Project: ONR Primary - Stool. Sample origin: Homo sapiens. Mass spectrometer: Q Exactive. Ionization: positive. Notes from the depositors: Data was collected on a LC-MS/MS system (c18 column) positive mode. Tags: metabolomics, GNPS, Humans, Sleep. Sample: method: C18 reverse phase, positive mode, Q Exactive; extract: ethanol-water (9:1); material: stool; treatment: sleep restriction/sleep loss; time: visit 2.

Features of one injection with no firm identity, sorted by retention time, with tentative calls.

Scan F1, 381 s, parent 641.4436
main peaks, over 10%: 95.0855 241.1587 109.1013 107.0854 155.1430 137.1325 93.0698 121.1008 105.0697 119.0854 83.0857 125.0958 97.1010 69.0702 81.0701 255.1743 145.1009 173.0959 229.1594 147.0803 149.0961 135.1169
Small ions: 155.1430 C10H19O+, 149.0961 C10H13O+, 145.1009 C11H13+, 137.1325 C10H17+, 135.1169 C10H15+, 125.0958 C8H13O+, 119.0854 C9H11+, 109.1013 C8H13+, 107.0854 C8H11+, 105.0697 C8H9+, 97.1010 C7H13+, 95.0855 C7H11+, 93.0698 C7H9+, 83.0857 C6H11+, 81.0701 C6H9+, 69.0702 C5H9+. Ranked ion formulas (unconfirmed): C32H65O12+ 0.33; C36H65O7S+ 0.18.

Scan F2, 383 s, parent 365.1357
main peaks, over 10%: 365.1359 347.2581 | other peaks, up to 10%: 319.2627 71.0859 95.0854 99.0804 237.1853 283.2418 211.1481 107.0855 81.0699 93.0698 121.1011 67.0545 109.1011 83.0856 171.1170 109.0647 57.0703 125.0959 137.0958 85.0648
The ion is C20H22NaO5+. Another ion of the same compound would help confirm this.
Peak assignments: 365.1359 C20H22NaO5+ (precursor); 211.1481 C16H19+ loss of C4H3NaO5; 171.1170 C13H15+ loss of C7H7NaO5; 137.0958 C9H13O+; 125.0959 C8H13O+; 109.1011 C8H13+; 109.0647 C7H9O+; 107.0855 C8H11+; 99.0804 C6H11O+; 95.0854 C7H11+; 93.0698 C7H9+; 85.0648 C5H9O+; 83.0856 C6H11+; 81.0699 C6H9+; 71.0859 C5H11+; 67.0545 C5H7+; 57.0703 C4H9+

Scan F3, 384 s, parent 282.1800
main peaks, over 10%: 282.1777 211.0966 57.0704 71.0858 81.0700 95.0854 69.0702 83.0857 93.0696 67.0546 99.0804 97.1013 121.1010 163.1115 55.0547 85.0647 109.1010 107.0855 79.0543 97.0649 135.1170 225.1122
Small ions: 163.1115 C11H15O+, 135.1170 C10H15+, 109.1010 C8H13+, 107.0855 C8H11+, 99.0804 C6H11O+, 97.1013 C7H13+, 97.0649 C6H9O+, 95.0854 C7H11+, 93.0696 C7H9+, 85.0647 C5H9O+, 83.0857 C6H11+, 81.0700 C6H9+, 79.0543 C6H7+, 71.0858 C5H11+, 69.0702 C5H9+, 67.0546 C5H7+, 57.0704 C4H9+, 55.0547 C4H7+.

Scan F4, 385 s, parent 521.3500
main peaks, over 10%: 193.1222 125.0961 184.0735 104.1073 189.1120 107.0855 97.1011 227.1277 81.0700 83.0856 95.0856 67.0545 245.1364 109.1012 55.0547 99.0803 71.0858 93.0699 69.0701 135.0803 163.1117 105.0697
Small ions: 163.1117 C11H15O+, 135.0803 C9H11O+, 125.0961 C8H13O+, 109.1012 C8H13+, 107.0855 C8H11+, 105.0697 C8H9+, 104.1073 C5H14NO+, 99.0803 C6H11O+, 97.1011 C7H13+, 95.0856 C7H11+, 93.0699 C7H9+, 83.0856 C6H11+, 81.0700 C6H9+, 71.0858 C5H11+, 69.0701 C5H9+, 67.0545 C5H7+, 55.0547 C4H7+. Possible markers: 104.1073 (choline).

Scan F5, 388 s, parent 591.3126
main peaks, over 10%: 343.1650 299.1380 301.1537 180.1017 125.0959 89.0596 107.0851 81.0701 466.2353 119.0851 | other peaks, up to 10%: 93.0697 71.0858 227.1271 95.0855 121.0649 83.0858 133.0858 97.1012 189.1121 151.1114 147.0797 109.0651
Tentative composition C28H43N6O8+. The call may need more than this one scan.
Peak assignments: 343.1650 C19H23N2O4+; 301.1537 C17H21N2O3+; 299.1380 C17H19N2O3+; 227.1271 C12H19O4+; 189.1121 C9H17O4+; 180.1017 C10H14NO2+; 151.1114 C10H15O+; 147.0797 C10H11O+; 125.0959 C8H13O+; 121.0649 C8H9O+; 119.0851 C9H11+; 109.0651 C7H9O+; 107.0851 C8H11+; 97.1012 C7H13+; 95.0855 C7H11+; 93.0697 C7H9+; 83.0858 C6H11+; 81.0701 C6H9+; 71.0858 C5H11+

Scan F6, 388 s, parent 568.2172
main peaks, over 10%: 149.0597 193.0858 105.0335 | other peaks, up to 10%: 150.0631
Likely formula C30H30O10 ([M+NH4]+, ion C30H34NO10+).
Ranked candidates for C30H30O10 [M+NH4]+: O=C(OCCOCCOC(=O)c1ccccc1C(=O)OCCOCCOC(=O)c1ccccc1)c1ccccc1 (in silico): 0.18; not listed: 0.82
Peak assignments: 193.0858 C11H13O3+; 149.0597 C9H9O2+; 105.0335 C7H5O+

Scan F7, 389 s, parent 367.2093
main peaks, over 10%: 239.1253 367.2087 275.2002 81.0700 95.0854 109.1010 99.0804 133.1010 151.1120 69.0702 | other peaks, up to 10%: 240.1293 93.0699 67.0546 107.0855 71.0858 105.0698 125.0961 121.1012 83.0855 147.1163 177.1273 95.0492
Small ions: 151.1120 C10H15O+, 147.1163 C11H15+, 133.1010 C10H13+, 125.0961 C8H13O+, 109.1010 C8H13+, 107.0855 C8H11+, 105.0698 C8H9+, 99.0804 C6H11O+, 95.0854 C7H11+, 93.0699 C7H9+, 83.0855 C6H11+, 81.0700 C6H9+, 71.0858 C5H11+, 69.0702 C5H9+, 67.0546 C5H7+.

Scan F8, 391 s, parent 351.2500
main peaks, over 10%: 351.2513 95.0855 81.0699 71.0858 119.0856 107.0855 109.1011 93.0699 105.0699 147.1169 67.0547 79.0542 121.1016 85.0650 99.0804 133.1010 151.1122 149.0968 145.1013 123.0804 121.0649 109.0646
Tentative composition C21H35O4+.
Peak assignments: 351.2513 C21H35O4+ (precursor); 151.1122 C10H15O+; 149.0968 C10H13O+; 147.1169 C11H15+; 145.1013 C11H13+; 133.1010 C10H13+; 123.0804 C8H11O+; 121.0649 C8H9O+; 119.0856 C9H11+; 109.1011 C8H13+; 109.0646 C7H9O+; 107.0855 C8H11+; 105.0699 C8H9+; 99.0804 C6H11O+; 95.0855 C7H11+; 93.0699 C7H9+; 85.0650 C5H9O+; 81.0699 C6H9+; 79.0542 C6H7+; 71.0858 C5H11+; 67.0547 C5H7+
